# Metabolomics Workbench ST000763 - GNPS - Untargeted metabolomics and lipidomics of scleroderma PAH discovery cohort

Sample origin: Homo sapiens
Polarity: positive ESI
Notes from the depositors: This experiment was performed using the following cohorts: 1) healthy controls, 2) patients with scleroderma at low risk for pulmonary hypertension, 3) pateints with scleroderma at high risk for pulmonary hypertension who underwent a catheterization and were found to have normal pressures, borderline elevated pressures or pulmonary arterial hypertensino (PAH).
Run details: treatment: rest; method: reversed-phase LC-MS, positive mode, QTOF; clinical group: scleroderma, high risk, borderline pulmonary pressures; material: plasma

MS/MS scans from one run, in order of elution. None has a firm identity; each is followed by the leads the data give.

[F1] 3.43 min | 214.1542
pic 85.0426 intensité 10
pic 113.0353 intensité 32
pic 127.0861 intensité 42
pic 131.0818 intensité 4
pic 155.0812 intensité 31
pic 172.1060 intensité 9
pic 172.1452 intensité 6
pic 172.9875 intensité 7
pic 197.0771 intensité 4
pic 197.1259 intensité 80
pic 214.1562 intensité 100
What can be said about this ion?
C10H20N3O2+; most likely C10H19N3O2 as [M+H]+. No structure assigned. A better scan would help confirm this.
Peak formulas, by exact mass: 214.1562: C10H20N3O2+ precursor | 172.1452: C8H18N3O+ | 155.0812: C7H11N2O2+ | 131.0818: C5H11N2O2+ | 127.0861: C6H11N2O+ | 113.0353: C4H5N2O2+

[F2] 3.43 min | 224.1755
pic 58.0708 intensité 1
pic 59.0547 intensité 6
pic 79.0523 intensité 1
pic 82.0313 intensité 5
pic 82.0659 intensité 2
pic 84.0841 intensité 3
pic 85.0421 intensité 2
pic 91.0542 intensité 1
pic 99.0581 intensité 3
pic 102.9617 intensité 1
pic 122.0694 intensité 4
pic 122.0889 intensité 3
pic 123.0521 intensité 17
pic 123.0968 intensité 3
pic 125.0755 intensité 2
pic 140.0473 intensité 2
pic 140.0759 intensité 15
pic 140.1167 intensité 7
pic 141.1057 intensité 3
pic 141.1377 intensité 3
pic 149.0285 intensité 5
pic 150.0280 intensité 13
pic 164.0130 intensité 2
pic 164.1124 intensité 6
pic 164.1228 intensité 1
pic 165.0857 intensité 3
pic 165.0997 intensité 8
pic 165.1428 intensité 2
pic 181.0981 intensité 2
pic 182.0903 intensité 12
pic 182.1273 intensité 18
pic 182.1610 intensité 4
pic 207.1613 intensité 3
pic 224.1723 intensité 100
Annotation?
Small ions: 141.1377 C8H17N2+, 91.0542 C7H7+, 82.0659 C5H8N+.

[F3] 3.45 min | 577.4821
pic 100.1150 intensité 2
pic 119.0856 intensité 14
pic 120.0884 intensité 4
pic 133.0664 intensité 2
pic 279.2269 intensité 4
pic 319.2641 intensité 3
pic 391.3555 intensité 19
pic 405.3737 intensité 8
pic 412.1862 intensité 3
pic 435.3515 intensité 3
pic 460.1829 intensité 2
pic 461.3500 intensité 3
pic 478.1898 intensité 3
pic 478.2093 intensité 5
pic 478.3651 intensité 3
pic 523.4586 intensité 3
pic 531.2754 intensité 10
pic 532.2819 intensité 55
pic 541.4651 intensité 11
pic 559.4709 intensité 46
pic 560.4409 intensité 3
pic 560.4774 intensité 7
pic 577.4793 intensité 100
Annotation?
Best ion formula, uncertain: C36H65O5+. A better scan would help confirm this.
Peak formulas, by exact mass: 577.4793: C36H65O5+ precursor | 560.4774: C36H64O4+• | 559.4709: C36H63O4+ | 405.3737: C27H49O2+ | 391.3555: C26H47O2+ | 319.2641: C21H35O2+ | 119.0856: C9H11+

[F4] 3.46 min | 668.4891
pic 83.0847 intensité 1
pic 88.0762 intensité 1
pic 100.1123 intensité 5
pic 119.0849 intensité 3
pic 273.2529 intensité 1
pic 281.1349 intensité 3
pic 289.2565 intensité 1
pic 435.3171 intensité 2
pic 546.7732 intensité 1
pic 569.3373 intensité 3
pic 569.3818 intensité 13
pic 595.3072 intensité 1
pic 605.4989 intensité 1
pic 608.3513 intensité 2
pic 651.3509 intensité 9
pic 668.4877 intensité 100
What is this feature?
Small ions: 119.0849 C9H11+, 100.1123 C6H14N+, 88.0762 C4H10NO+.

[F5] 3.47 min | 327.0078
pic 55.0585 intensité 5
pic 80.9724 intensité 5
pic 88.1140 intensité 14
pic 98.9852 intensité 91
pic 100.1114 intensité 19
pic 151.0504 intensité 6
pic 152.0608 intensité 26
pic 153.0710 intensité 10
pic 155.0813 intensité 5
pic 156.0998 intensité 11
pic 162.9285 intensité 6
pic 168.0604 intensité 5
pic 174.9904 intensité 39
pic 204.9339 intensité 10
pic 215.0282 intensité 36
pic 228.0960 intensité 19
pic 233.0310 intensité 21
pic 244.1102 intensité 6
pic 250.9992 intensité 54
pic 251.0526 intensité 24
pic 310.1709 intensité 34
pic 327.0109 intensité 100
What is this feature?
Best ion formula, uncertain: C9H19Cl3O4P+. A better scan would help confirm this.

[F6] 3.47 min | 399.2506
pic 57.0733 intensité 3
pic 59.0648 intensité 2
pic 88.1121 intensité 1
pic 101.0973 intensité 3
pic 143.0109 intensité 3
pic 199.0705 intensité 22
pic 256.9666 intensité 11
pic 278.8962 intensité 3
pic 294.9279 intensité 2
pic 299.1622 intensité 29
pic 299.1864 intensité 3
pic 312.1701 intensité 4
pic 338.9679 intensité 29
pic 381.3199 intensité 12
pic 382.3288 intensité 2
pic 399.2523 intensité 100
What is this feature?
Likely Tri(butoxyethyl)phosphate, CCCCOCCOP(=O)(OCCOCCCC)OCCOCCCC (C18H39O7P, [M+H]+).

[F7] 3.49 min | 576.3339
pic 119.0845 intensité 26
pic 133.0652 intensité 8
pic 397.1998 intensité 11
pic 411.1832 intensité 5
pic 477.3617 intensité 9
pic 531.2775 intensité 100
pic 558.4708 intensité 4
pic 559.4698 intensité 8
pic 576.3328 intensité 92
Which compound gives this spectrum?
Candidate ion formulas, none certain: C32H50NO6S+, score 0.19. Precursor loses C2H7N to 531.2775.

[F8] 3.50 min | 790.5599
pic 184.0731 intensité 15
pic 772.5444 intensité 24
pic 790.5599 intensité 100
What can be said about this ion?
Best ion formula, uncertain: C42H81NO10P+.
Peak formulas, by exact mass: 790.5599: C42H81NO10P+ precursor | 772.5444: C42H79NO9P+ | 184.0731: C5H15NO4P+

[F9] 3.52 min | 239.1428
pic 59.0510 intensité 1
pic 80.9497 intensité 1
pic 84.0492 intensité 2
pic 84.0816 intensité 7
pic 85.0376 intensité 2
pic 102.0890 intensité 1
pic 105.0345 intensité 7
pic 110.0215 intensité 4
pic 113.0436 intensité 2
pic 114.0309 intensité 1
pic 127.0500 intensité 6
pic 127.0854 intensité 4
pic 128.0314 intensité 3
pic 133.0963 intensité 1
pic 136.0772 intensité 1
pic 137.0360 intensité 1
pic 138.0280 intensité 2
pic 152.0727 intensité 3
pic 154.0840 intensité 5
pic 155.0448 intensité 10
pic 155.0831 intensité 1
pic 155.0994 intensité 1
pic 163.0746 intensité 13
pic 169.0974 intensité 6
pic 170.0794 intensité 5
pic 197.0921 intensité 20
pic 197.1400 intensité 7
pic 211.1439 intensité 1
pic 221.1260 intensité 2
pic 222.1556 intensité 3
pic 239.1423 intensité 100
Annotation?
Not annotated.

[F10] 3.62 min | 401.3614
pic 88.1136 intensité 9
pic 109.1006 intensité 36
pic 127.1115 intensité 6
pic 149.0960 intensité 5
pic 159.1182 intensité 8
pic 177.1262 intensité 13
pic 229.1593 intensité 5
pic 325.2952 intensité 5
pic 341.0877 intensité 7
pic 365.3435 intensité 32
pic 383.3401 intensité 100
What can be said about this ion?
Composition C24H49O4+; not identified further. A better scan would help confirm this.

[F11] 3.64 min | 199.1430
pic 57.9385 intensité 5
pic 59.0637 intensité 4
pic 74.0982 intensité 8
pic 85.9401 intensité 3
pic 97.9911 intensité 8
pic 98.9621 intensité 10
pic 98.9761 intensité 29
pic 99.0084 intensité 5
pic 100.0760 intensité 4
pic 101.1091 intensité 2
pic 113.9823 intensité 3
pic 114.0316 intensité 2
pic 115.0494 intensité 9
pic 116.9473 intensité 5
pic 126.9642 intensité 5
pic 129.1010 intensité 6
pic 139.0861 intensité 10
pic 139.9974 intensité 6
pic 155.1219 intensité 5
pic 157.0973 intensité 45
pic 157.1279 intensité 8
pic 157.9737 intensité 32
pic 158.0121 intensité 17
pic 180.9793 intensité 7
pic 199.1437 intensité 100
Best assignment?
Best ion formula, uncertain: C10H19N2O2+. The call may need more than this one scan.

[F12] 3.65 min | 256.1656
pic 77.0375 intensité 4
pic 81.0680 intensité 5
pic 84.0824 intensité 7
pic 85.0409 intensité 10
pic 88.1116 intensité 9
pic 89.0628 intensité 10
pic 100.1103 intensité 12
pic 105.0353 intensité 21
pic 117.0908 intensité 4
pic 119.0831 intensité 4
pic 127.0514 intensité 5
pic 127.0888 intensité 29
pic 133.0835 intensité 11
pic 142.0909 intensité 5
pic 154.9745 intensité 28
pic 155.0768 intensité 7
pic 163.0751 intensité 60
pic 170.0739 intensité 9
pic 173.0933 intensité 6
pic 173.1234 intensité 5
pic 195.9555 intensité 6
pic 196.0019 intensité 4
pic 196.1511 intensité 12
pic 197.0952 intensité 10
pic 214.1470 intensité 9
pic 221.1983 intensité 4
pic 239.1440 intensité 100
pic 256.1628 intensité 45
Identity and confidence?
Best ion formula, uncertain: C12H22N3O3+. A better scan would help confirm this. Some main peaks are unassigned, so the spectrum may be mixed.

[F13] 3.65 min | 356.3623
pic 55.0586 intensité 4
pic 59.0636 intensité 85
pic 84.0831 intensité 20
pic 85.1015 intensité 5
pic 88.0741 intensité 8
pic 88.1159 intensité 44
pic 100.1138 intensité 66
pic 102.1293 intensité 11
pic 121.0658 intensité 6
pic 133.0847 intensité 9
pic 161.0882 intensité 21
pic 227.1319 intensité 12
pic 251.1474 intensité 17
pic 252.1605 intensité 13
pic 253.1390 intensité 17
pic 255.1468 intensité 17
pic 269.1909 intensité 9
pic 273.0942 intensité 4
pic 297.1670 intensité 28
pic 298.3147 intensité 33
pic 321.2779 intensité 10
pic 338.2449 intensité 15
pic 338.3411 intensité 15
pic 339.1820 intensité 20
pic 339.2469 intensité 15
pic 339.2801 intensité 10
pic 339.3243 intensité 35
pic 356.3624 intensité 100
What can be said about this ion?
Small ions: 121.0658 C8H9O+, 85.1015 C6H13+.

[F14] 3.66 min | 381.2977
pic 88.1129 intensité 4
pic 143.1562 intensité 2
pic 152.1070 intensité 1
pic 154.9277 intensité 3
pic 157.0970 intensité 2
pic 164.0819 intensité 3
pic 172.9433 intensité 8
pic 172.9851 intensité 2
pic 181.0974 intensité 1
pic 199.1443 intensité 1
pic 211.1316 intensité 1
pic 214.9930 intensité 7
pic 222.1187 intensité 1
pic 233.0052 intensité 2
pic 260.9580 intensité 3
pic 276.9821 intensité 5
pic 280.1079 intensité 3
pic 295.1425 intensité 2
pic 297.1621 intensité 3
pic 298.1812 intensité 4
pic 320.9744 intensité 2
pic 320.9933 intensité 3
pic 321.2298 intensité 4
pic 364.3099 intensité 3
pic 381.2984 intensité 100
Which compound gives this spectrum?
Composition C21H42NaO4+; not identified further. This ion alone may not settle the call.

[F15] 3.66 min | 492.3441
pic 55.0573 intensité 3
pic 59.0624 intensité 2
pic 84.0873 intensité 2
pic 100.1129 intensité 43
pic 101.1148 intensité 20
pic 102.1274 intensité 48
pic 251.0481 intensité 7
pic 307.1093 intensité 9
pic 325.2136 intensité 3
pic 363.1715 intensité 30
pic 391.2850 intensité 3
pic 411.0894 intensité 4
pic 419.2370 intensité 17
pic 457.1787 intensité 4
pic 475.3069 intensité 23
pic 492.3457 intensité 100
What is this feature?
Small ions: 102.1274 C6H16N+, 100.1129 C6H14N+.

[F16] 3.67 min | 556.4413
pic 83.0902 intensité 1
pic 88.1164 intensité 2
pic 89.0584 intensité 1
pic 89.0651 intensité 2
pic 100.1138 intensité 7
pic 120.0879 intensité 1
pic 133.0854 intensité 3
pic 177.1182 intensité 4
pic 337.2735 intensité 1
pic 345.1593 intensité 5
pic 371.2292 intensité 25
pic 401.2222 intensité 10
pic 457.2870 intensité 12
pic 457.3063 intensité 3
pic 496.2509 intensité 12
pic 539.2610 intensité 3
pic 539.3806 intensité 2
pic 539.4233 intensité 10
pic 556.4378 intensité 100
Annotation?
[M+NH4]+ of C28H58O9; a weak lead is Octaethylene glycol monododecyl ether, CCCCCCCCCCCCOCCOCCOCCOCCOCCOCCOCCOCCO or something close to it.
